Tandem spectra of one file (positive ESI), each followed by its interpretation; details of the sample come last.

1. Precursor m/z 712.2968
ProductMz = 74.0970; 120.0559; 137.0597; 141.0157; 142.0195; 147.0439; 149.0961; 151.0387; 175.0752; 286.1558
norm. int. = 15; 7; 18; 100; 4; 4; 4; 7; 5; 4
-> Small ions: 120.0559 C6H6N3+, 74.0970 C4H12N+. Elutes at 7.5 min.

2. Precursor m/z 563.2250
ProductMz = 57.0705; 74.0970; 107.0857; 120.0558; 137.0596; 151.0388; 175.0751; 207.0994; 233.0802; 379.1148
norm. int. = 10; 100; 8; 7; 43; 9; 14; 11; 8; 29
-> Small ions: 151.0388 C8H7O3+, 120.0558 C6H6N3+, 107.0857 C8H11+, 74.0970 C4H12N+, 57.0705 C4H9+. Elutes at 7.5 min.

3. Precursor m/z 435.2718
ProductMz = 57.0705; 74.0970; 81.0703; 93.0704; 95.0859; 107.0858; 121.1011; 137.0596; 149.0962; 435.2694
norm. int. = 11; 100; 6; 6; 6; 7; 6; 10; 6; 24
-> Small ions: 107.0858 C8H11+, 95.0859 C7H11+, 93.0704 C7H9+, 81.0703 C6H9+, 74.0970 C4H12N+. Elutes at 7.4 min.

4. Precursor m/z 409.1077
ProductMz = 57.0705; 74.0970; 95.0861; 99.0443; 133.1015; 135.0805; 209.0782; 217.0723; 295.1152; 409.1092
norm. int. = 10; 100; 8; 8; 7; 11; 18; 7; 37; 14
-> Small ions: 99.0443 C5H7O2+, 95.0861 C7H11+, 74.0970 C4H12N+. Elutes at 7.5 min.

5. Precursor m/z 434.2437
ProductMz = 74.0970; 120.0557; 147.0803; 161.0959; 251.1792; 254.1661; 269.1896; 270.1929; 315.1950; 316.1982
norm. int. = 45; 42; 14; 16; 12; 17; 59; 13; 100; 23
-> Small ions: 120.0557 C6H6N3+, 74.0970 C4H12N+. Elutes at 7.5 min.

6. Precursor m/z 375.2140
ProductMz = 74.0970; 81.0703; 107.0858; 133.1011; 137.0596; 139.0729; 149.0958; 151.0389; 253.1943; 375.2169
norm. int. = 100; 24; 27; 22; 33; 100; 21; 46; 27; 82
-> Ion C20H32NaO5+, likely [M+Na]+ of C20H32O5; structure open. Confidence 0.94. Elutes at 7.4 min.
Peaks:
m/z 81.0703 C6H9+
m/z 107.0858 C8H11+
m/z 137.0596 C8H9O2+
m/z 139.0729 C6H12NaO2+
m/z 151.0389 C8H7O3+
m/z 375.2169 precursor

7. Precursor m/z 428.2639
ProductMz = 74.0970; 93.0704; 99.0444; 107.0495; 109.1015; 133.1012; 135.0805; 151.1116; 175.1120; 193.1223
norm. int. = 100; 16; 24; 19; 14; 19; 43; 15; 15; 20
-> Tentative composition C22H38NO7+. Confidence 0.81. Elutes at 7.5 min.
Peaks:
m/z 74.0970 C4H12N+
m/z 93.0704 C7H9+
m/z 99.0444 C5H7O2+
m/z 107.0495 C7H7O+
m/z 109.1015 C8H13+
m/z 151.1116 C10H15O+
m/z 175.1120 C12H15O+
m/z 193.1223 C12H17O2+

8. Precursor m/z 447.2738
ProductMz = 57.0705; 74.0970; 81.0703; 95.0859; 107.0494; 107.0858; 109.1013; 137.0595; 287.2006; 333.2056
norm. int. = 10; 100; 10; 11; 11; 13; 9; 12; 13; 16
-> Tentative composition C26H39O6+. Elutes at 7.4 min.

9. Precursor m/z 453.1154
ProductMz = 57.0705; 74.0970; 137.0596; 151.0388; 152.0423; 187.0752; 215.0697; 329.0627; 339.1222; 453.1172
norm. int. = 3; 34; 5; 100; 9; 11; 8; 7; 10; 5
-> Ion C22H22NaO9+, likely [M+Na]+ of C22H22O9; structure open. Confidence 0.82. Elutes at 7.4 min.
Peaks:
m/z 137.0596 C8H9O2+
m/z 151.0388 C8H7O3+
m/z 187.0752 C12H11O2+
m/z 339.1222 C18H20NaO5+
m/z 453.1172 precursor

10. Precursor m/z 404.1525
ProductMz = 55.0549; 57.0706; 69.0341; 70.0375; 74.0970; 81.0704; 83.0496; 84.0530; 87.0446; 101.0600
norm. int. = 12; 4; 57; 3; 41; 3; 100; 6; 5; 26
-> Ranked ion formulas (unconfirmed): C15H27NNaO10+ (score 0.52, explains 81%); C21H26NO5S+ (score 0.42, explains 81%). If right, neutral C15H27NO10, [M+Na]+. Under C15H27NNaO10+: assigned ions: 101.0600 C5H9O2+, 87.0446 C4H7O2+, 83.0496 C5H7O+, 74.0970 C4H12N+, 69.0341 C4H5O+, 57.0706 C4H9+, 55.0549 C4H7+. Elutes at 7.4 min.

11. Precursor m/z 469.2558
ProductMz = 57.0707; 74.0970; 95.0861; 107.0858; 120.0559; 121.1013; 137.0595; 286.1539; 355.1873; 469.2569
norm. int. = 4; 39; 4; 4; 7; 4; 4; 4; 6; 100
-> Tentative composition C26H38NaO6+. Elutes at 7.4 min.

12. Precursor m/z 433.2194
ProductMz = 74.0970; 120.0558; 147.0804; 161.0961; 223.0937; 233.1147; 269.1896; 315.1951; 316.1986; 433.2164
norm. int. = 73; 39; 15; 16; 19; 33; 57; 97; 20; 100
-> Ranked ion formulas (unconfirmed): C20H29N6O5+ (score 0.22, explains 100%). Small ions: 161.0961 C11H13O+, 120.0558 C6H6N3+, 74.0970 C4H12N+. Elutes at 7.5 min.

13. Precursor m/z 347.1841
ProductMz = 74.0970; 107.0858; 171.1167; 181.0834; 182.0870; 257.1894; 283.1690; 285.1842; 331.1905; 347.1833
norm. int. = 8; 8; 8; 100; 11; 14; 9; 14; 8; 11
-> Tentative composition C20H27O5+. Much of the strong signal is not assigned to this ion. Elutes at 7.5 min.

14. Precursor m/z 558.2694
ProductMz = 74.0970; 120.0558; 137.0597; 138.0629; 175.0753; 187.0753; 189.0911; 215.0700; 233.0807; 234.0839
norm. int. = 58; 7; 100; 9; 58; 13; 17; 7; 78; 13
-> Tentative composition C30H40NO9+. Confidence 0.62. Elutes at 7.5 min.
Peaks:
m/z 74.0970 C4H12N+
m/z 137.0597 C8H9O2+
m/z 175.0753 C11H11O2+
m/z 187.0753 C12H11O2+
m/z 189.0911 C12H13O2+
m/z 215.0700 C13H11O3+
m/z 233.0807 C13H13O4+

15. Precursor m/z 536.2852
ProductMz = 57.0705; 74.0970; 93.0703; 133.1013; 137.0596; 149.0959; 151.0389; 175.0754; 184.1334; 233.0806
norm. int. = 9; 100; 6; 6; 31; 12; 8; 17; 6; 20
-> Small ions: 151.0389 C8H7O3+, 93.0703 C7H9+, 74.0970 C4H12N+, 57.0705 C4H9+. Elutes at 7.4 min.

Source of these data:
Source given for the study: environmental samples
MS platform: Q Exactive HF
Study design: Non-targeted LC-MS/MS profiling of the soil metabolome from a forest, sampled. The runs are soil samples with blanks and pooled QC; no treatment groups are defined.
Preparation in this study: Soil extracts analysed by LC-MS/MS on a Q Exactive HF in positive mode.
Setting: forest
Method: positive mode LC-MS/MS, Q Exactive HF
Material: forest soil
Data set: Tuebingen Forest Soil Meta-Metabolome
Repository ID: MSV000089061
